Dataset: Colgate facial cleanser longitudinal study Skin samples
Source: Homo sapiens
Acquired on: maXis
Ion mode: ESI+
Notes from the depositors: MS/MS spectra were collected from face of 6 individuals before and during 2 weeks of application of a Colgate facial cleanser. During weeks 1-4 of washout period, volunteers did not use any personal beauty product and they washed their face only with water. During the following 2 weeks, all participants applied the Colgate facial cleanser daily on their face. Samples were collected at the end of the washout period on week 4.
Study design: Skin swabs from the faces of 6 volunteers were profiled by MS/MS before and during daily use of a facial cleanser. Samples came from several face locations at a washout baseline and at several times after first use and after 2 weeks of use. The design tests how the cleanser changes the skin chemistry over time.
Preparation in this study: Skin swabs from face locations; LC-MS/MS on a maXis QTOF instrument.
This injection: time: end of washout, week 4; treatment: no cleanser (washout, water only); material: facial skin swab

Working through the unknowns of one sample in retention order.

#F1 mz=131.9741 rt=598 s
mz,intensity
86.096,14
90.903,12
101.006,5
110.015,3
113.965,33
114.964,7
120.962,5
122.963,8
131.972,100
Reads as inorganic or metal-containing ion. (p = 0.80)

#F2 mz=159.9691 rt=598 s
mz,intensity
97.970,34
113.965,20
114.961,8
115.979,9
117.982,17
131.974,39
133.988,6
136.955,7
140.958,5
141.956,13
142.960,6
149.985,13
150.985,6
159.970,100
Tentative composition C4H2NO4S+. A better scan would help confirm this. (p = 0.75).
Annotated peaks: 97.970 = C3NOS+ (loss of CH2O3); 113.965 = C3NO2S+ (loss of CH2O2); 115.979 = C3H2NO2S+ (loss of CO2); 131.974 = C3H2NO3S+ (loss of CO); 159.970 = C4H2NO4S+ precursor

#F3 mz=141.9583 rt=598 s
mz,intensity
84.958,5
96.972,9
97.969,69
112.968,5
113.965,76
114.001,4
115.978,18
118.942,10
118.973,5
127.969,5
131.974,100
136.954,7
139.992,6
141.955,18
Reads as inorganic or metal-containing ion. (p = 0.80)

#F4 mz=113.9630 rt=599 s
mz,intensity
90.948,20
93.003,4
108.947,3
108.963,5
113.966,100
Reads as inorganic or metal-containing ion. (p = 0.80)

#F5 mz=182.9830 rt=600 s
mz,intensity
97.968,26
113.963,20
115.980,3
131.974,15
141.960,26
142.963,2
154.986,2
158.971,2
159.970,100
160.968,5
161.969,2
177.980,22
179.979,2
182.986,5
Reads as inorganic or metal-containing ion. (p = 0.80)

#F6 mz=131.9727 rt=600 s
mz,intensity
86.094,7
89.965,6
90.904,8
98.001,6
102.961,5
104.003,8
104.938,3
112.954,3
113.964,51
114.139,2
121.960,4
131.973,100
Probably not a sample metabolite as such: iron adduct ion, FeC2H6NO2+. A better scan would help confirm this. (p = 0.93)

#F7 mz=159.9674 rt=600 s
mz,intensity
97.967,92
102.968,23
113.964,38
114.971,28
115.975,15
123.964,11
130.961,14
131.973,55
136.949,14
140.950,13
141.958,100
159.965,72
Reads as inorganic or metal-containing ion. (p = 0.80)

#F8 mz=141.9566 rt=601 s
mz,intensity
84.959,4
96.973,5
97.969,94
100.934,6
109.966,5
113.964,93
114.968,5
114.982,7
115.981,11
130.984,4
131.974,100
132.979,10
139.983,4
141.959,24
Reads as inorganic or metal-containing ion. (p = 0.80)
